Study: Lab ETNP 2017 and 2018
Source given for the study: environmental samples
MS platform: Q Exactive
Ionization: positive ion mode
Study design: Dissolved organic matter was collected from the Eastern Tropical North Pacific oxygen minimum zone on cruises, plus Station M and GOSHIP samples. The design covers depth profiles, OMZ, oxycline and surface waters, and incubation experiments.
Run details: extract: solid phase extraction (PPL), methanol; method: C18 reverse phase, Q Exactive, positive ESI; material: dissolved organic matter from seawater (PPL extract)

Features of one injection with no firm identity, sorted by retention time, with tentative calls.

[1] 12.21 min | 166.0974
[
83.0605 0.12 <C4H7N2+ (loss of C4H5NO)>
124.0870 1.00 <C6H10N3+ (loss of C2H2O)>
125.0711 0.14 <C6H9N2O+ (loss of C2H3N)>
125.0822 0.30
125.0905 0.07
148.0868 0.06 <C8H10N3+ (loss of H2O)>
149.0708 0.04 <C8H9N2O+ (loss of NH3)>
149.0821 0.06
166.0972 0.54 <precursor>
]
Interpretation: Likely formula C8H11N3O ([M+H]+, ion C8H12N3O+). (p = 0.89).
Chance of each structure for C8H11N3O [M+H]+: N-(2,5-dimethylpyrimidin-4-yl)acetamide, CC(=O)Nc1nc(C)ncc1C (in silico), p=0.09; CC(=O)Nc1cnc(C)nc1C (in silico), p=0.04; CC(=O)Nc1nc(C)cnc1C (in silico), p=0.04; none of these, p=0.83

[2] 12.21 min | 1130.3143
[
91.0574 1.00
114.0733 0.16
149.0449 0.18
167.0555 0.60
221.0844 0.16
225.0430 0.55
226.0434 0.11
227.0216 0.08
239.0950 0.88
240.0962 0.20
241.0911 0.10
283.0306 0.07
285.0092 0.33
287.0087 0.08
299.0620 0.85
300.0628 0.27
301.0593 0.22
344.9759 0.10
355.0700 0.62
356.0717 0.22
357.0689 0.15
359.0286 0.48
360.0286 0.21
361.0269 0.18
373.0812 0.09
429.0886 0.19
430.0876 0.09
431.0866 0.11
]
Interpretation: Reads as siloxane background ion. (p = 0.95)

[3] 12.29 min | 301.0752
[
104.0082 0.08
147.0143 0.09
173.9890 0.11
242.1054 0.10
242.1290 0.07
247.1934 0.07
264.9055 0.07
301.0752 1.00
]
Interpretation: [M+H]+ of C14H12N4O2S; best candidate, uncertain: Sulfaquinoxaline, Nc1ccc(S(=O)(=O)Nc2cnc3ccccc3n2)cc1.

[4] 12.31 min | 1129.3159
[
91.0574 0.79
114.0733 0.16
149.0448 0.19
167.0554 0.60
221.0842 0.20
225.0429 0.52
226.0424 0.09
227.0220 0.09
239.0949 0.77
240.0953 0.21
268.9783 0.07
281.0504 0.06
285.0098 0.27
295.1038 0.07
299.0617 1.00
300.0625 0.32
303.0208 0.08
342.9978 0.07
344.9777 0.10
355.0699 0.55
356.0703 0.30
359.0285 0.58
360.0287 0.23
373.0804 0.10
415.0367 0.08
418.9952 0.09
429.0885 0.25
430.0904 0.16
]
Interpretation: Reads as siloxane background ion. (p = 0.95)

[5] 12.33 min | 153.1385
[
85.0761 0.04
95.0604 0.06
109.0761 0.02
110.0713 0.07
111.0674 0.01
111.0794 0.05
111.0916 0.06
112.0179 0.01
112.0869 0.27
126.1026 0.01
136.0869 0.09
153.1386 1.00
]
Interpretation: Best ion formula, uncertain: C9H17N2+. This spectrum alone may not be enough to confirm it.

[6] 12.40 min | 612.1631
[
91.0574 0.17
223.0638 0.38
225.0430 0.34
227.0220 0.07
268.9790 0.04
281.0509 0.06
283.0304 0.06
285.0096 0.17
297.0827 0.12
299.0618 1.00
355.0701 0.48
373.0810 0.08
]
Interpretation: Reads as siloxane background ion. (p = 0.95)

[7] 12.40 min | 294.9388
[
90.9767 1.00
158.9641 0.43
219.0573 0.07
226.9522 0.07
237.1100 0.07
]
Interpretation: Reads as inorganic or metal-containing ion. (p = 0.80)

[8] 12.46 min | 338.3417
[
81.0700 0.41 <C6H9+>
83.0856 0.70 <C6H11+>
85.1013 0.17 <C6H13+>
86.0601 0.11 <C4H8NO+>
93.0699 0.16 <C7H9+>
95.0855 0.47 <C7H11+>
97.0648 0.20 <C6H9O+>
97.1012 0.66 <C7H13+>
100.0757 0.19 <C5H10NO+>
107.0855 0.19 <C8H11+>
109.1012 0.32 <C8H13+>
111.0804 0.20 <C7H11O+>
111.1168 0.30 <C8H15+>
114.0914 0.23 <C6H12NO+>
121.1012 0.32 <C9H13+>
123.1168 0.17 <C9H15+>
125.0961 0.14 <C8H13O+>
125.1324 0.11 <C9H17+>
128.1070 0.13 <C7H14NO+>
135.1168 0.37 <C10H15+>
137.1324 0.08 <C10H17+>
139.1116 0.10 <C9H15O+ (loss of C13H29N)>
142.1227 0.09 <C8H16NO+ (loss of C14H28)>
149.1325 0.27 <C11H17+ (loss of C11H27NO)>
163.1481 0.14 <C12H19+ (loss of C10H25NO)>
303.3046 0.35 <C22H39+ (loss of H2O + NH3)>
321.3152 0.43 <C22H41O+ (loss of NH3)>
338.3417 1.00 <precursor>
]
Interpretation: Likely formula C22H43NO ([M+H]+, ion C22H44NO+). Class: Fatty Acyls. (p = 0.98)

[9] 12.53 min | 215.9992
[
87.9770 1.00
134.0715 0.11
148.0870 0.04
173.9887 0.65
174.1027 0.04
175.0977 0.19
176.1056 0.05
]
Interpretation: Neutral losses: C2H2O to 173.9887. Formula: undetermined. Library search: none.

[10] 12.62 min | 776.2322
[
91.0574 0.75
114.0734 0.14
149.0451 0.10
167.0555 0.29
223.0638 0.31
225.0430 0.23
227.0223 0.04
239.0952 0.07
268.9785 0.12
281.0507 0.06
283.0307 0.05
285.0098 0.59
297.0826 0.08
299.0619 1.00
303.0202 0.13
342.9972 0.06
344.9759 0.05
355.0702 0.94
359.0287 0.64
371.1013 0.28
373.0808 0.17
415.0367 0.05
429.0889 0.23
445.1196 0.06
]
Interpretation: Reads as siloxane background ion. (p = 0.95)

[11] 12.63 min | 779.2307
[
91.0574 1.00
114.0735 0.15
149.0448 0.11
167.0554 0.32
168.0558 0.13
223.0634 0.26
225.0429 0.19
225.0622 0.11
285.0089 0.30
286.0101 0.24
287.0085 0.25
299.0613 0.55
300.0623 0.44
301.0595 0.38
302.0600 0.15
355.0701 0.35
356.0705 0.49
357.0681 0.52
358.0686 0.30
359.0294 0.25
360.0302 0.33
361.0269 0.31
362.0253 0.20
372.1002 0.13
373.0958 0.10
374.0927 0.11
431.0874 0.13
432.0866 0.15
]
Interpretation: Small ions: 149.0448 C5H9O5+. Formula: undetermined. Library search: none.

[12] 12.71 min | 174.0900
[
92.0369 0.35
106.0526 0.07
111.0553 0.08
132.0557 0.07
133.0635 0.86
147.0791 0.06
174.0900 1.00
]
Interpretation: Small ions: 132.0557 C7H6N3+. Formula: undetermined. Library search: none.

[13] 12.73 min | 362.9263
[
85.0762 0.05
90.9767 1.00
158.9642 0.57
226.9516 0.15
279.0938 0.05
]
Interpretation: Reads as inorganic or metal-containing ion. (p = 0.80)

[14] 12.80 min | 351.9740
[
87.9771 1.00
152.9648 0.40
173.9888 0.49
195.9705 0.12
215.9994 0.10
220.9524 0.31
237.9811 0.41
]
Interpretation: Reads as inorganic or metal-containing ion. (p = 0.80)

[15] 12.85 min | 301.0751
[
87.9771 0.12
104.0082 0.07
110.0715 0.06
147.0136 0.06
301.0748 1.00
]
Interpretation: Best ion formula, uncertain: C14H13N4O2S+. A better scan would help confirm this.

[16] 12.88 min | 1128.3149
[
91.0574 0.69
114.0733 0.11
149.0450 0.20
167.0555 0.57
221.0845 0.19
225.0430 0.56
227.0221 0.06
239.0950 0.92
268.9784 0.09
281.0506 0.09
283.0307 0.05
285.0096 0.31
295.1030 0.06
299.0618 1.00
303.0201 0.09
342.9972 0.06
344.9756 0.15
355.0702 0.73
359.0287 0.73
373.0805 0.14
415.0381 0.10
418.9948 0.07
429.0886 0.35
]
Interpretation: Reads as siloxane background ion. (p = 0.95)

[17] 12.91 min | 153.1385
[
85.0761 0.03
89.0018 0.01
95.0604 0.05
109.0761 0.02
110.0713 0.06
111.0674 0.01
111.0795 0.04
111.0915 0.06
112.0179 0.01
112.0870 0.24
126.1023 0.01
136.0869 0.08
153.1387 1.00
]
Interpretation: Best ion formula, uncertain: C9H17N2+. This spectrum alone may not be enough to confirm it.

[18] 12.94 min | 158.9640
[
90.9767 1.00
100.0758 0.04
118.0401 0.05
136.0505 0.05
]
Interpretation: Reads as inorganic or metal-containing ion. A better scan would help confirm this. (p = 0.78)

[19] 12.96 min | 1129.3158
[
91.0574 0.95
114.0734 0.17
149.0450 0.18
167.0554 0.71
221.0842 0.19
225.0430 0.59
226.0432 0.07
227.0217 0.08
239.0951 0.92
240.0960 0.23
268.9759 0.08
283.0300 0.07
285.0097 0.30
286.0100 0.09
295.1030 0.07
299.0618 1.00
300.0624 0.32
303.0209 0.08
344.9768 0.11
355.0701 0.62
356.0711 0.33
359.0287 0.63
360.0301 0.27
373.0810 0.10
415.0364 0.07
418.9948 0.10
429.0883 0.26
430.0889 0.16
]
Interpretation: Reads as siloxane background ion. (p = 0.95)
